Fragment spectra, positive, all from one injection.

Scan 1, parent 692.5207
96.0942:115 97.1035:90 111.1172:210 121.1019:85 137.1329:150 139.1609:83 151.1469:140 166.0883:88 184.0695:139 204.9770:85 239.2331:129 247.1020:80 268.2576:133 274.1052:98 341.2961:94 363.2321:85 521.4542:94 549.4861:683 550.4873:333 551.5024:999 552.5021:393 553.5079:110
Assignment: Best ion formula, uncertain: C37H75NO8P+. Likely class: Glycerophospholipids. (p = 0.90). RT = 505 s.
Peaks:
- 111.1172 = C8H15+
- 121.1019 = C9H13+
- 137.1329 = C10H17+
- 151.1469 = C11H19+
- 166.0883 = C9H12NO2+
- 521.4542 = C33H61O4+
- 551.5024 = C35H67O4+
- 552.5021 = C34H66NO4+

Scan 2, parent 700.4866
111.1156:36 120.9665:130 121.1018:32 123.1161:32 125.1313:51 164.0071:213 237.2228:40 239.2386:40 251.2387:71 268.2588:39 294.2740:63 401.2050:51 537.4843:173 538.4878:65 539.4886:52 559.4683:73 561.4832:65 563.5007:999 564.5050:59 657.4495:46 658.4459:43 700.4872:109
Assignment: Probably PE 31:0, C36H72NO8P, as [M+Na]+. (p = 0.84). RT = 539 s.
Peaks:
- 125.1313 = C9H17+
- 164.0071 = C2H8NNaO4P+
- 239.2386 = C16H31O+
- 251.2387 = C17H31O+
- 294.2740 = C17H37NNaO+
- 401.2050 = C18H35NaO6P+
- 559.4683 = C34H64NaO4+
- 563.5007 = C34H68NaO4+
- 657.4495 = C34H67NaO8P+
- 658.4459 = C33H66NNaO8P+
- 700.4872 = C36H72NNaO8P+ precursor

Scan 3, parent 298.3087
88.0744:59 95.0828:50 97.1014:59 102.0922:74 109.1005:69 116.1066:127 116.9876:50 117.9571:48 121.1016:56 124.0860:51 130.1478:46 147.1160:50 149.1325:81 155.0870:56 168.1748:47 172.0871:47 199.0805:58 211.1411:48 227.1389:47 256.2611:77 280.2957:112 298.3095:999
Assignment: Best ion formula, uncertain: C19H40NO+. RT = 541 s

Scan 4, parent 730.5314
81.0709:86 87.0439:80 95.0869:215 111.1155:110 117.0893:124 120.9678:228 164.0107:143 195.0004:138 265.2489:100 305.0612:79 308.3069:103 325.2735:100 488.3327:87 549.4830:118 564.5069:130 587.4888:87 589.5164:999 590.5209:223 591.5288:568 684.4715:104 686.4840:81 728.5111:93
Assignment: Best ion formula, uncertain: C40H77NO8P+. RT = 546 s.
Peaks:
- 81.0709 = C6H9+
- 87.0439 = C4H7O2+
- 95.0869 = C7H11+
- 111.1155 = C8H15+
- 117.0893 = C6H13O2+
- 120.9678 = C2H2O4P+
- 164.0107 = C4H7NO4P+
- 325.2735 = C20H37O3+
- 488.3327 = C22H51NO8P+
- 564.5069 = C32H71NO4P+
- 589.5164 = C38H69O4+
- 686.4840 = C37H69NO8P+

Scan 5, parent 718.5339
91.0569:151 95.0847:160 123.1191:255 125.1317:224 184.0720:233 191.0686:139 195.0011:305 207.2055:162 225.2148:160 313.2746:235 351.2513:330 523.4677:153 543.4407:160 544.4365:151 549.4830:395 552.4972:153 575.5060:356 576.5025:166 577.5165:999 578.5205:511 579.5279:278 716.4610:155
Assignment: Best ion formula, uncertain: C39H77NO8P+. Likely class: Glycerophospholipids. (p = 0.74). RT = 554 s.
Peaks:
- 95.0847 = C7H11+
- 125.1317 = C9H17+
- 184.0720 = C5H15NO4P+
- 191.0686 = C11H11O3+
- 313.2746 = C19H37O3+
- 351.2513 = C21H35O4+
- 575.5060 = C37H67O4+
- 576.5025 = C36H66NO4+
- 577.5165 = C37H69O4+

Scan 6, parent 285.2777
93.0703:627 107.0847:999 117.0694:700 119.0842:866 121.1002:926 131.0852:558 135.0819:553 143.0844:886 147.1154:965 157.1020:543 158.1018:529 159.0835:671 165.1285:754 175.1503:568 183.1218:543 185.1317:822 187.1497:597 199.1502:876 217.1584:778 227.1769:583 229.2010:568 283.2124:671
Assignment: Best ion formula, uncertain: C18H37O2+. A better scan would help confirm this. Some main peaks are unassigned, so the spectrum may be mixed. RT = 555 s

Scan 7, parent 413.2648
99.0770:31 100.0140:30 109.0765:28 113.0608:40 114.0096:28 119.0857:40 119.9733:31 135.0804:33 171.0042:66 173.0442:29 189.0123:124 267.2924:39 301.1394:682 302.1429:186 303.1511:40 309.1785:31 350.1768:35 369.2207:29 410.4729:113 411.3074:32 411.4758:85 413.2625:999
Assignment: [M+Na]+ of C24H38O4; a weak lead is Diisooctyl phthalate, CC(C)CCCCCOC(=O)c1ccccc1C(=O)OCCCCCC(C)C or something close to it. Likely class: Benzene and substituted derivatives. (p = 0.52). RT = 567 s.
Peaks:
- 113.0608 = C6H9O2+
- 119.0857 = C9H11+
- 135.0804 = C9H11O+
- 301.1394 = C16H22NaO4+
- 413.2625 = C24H38NaO4+ precursor
Structure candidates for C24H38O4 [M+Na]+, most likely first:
- Dioctyl Phthalate, CCCCCCCCOC(=O)c1ccccc1C(=O)OCCCCCCCC: 0.24
- Diisooctyl phthalate, CC(C)CCCCCOC(=O)c1ccccc1C(=O)OCCCCCC(C)C: 0.17
- 2-O-(2-ethylhexyl) 1-O-octyl benzene-1,2-dicarboxylate, CCCCCCCCOC(=O)c1ccccc1C(=O)OCC(CC)CCCC: 0.06
- CCCCCCC(C)OC(=O)c1ccccc1C(=O)OC(C)CCCCCC: 0.04
- none of these: 0.49

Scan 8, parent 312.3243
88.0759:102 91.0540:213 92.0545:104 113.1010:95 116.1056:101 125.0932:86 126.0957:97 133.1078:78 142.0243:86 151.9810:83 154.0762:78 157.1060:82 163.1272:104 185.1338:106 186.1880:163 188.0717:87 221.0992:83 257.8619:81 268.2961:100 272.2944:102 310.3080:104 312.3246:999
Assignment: Best ion formula, uncertain: C20H42NO+. A better scan would help confirm this. RT = 570 s

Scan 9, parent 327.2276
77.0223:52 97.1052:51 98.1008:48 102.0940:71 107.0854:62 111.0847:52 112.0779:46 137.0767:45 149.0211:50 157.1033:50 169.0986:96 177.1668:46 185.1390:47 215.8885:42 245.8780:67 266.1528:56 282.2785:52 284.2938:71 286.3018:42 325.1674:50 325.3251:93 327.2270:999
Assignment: Best ion formula, uncertain: C20H32NaO2+. This ion alone may not settle the call. RT = 574 s

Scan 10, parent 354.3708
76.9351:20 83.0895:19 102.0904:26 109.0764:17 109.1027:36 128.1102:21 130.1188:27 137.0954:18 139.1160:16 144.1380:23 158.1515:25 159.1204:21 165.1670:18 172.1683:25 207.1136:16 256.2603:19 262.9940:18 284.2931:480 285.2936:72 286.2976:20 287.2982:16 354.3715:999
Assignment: Likely amylamine-C18:0, CCCCCCCCCCCCCCCCCC(=O)NCCCCC or a close isomer (C23H47NO, [M+H]+). (p = 0.74). RT = 590 s.
Peaks:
- 102.0904 = C5H12NO+
- 109.1027 = C8H13+
- 144.1380 = C8H18NO+
- 172.1683 = C10H22NO+
- 284.2931 = C18H38NO+
- 354.3715 = C23H48NO+ precursor
Structure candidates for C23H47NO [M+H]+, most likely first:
- N-(3-methylbutyl)octadecanamide, CCCCCCCCCCCCCCCCCC(=O)NCCC(C)C: 0.09
- amylamine-C18:0, CCCCCCCCCCCCCCCCCC(=O)NCCCCC: 0.07
- none of these: 0.84

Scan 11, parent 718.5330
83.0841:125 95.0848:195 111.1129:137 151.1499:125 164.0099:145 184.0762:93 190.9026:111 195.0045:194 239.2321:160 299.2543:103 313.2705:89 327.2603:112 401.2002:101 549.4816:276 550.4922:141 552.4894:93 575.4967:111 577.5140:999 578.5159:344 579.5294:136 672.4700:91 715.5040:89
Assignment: Best ion formula, uncertain: C39H77NO8P+. Likely class: Glycerophospholipids. (p = 0.85). RT = 594 s.
Peaks:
- 83.0841 = C6H11+
- 95.0848 = C7H11+
- 151.1499 = C11H19+
- 164.0099 = C4H7NO4P+
- 184.0762 = C12H10NO+
- 195.0045 = C5H8O6P+
- 313.2705 = C19H37O3+

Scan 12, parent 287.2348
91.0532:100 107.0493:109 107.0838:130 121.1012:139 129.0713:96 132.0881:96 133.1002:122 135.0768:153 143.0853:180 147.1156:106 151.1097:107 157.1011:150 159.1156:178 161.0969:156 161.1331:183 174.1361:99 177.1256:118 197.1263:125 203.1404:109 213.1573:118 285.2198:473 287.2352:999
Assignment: Best ion formula, uncertain: C20H31O+. (p = 0.77). RT = 603 s.
Peaks:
- 91.0532 = C7H7+
- 107.0493 = C7H7O+
- 107.0838 = C8H11+
- 121.1012 = C9H13+
- 129.0713 = C10H9+
- 133.1002 = C10H13+
- 143.0853 = C11H11+
- 147.1156 = C11H15+
- 157.1011 = C12H13+
- 159.1156 = C12H15+
- 161.0969 = C11H13O+
- 161.1331 = C12H17+
- 177.1256 = C12H17O+
- 287.2352 = C20H31O+ precursor

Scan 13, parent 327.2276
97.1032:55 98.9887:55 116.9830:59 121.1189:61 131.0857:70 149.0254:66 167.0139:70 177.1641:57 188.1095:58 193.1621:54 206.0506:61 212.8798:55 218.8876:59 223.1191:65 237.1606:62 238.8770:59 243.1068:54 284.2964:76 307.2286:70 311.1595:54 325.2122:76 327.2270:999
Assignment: Best ion formula, uncertain: C20H32NaO2+. This ion alone may not settle the call. RT = 606 s

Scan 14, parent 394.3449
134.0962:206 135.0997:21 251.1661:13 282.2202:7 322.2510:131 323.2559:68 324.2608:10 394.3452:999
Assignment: [M+H]+ of C28H43N, probably DODPA, CC(C)(C)CC(C)(C)c1ccc(Nc2ccc(C(C)(C)CC(C)(C)C)cc2)cc1. Likely class: Benzene and substituted derivatives. (p = 0.71). RT = 607 s.
Peaks:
- 134.0962 = C9H12N+
- 322.2510 = C23H32N+ (*C(C)(C)c1ccc(Nc2ccc(C(C)(C)CC(C)(C)C)cc2)cc1)
- 394.3452 = C28H44N+ precursor
Structure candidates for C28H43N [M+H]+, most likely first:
- DODPA, CC(C)(C)CC(C)(C)c1ccc(Nc2ccc(C(C)(C)CC(C)(C)C)cc2)cc1: 0.71
- CCCCCC(C)(C)c1ccc(Nc2ccc(C(C)(C)CCCCC)cc2)cc1: 0.12
- CCC(C)(C)C(C)(C)c1ccc(Nc2ccc(C(C)(C)C(C)(C)CC)cc2)cc1: 0.04
- none of these: 0.13

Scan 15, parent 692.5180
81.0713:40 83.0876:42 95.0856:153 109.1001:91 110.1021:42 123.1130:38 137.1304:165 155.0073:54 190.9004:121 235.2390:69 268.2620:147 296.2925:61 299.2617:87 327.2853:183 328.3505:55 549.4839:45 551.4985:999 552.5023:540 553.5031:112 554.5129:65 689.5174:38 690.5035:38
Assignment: Probably PE 32:0, C37H74NO8P, as [M+H]+. (p = 0.74). RT = 609 s.
Peaks:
- 95.0856 = C7H11+
- 109.1001 = C8H13+
- 268.2620 = C17H34NO+
- 296.2925 = C19H38NO+
- 552.5023 = C34H66NO4+

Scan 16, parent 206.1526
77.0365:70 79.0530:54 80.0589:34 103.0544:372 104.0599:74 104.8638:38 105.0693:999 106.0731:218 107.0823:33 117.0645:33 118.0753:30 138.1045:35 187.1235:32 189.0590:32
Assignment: Best ion formula, uncertain: C13H20NO+. A better scan would help confirm this. (p = 0.84). RT = 627 s.
Peaks:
- 79.0530 = C6H7+
- 103.0544 = C8H7+
- 105.0693 = C8H9+

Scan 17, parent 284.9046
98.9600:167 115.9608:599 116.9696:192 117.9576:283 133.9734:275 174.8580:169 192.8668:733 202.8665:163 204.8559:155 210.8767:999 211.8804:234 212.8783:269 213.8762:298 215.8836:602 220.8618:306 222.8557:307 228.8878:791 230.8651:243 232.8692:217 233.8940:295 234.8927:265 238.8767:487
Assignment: Likely inorganic or metal-containing ion. (p = 0.80). RT = 711 s

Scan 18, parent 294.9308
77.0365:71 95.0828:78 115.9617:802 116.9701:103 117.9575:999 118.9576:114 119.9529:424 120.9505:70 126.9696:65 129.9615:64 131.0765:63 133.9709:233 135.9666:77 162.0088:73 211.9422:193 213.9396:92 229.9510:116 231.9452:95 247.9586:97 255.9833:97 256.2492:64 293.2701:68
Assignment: Likely inorganic or metal-containing ion. A better scan would help confirm this. (p = 0.68). RT = 721 s

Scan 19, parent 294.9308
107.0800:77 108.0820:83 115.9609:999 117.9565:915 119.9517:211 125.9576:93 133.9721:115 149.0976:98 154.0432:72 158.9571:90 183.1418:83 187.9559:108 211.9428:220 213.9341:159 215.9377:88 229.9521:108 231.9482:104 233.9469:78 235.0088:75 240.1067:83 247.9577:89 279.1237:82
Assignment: No formula scored well. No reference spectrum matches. RT = 727 s

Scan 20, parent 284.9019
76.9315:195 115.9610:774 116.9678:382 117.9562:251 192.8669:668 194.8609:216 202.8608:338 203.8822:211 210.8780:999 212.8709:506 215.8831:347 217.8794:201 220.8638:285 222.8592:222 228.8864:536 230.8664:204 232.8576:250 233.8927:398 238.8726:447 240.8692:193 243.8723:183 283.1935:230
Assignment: Likely inorganic or metal-containing ion. (p = 0.80). RT = 741 s

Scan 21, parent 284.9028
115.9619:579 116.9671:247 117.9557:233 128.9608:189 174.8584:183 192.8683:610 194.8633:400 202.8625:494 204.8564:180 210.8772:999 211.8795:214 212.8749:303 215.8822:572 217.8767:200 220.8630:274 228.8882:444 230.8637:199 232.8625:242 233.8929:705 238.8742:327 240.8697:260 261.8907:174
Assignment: Likely inorganic or metal-containing ion. (p = 0.80). RT = 743 s

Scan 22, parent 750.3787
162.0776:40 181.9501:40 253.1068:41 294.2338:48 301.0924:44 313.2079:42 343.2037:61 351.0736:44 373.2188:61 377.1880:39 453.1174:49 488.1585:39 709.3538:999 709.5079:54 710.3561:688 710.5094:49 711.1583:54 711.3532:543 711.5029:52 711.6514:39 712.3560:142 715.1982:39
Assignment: Candidate ion formulas, none certain: C49H52NO6+ (score 0.22, explains 76%). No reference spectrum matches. RT = 792 s

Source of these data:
Source given for the study: environmental samples
Acquired on: maXis
Preparation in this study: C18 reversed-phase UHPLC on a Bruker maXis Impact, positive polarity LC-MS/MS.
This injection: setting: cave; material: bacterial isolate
Data set: Cave Bacteria Metabolic Profiling
Repository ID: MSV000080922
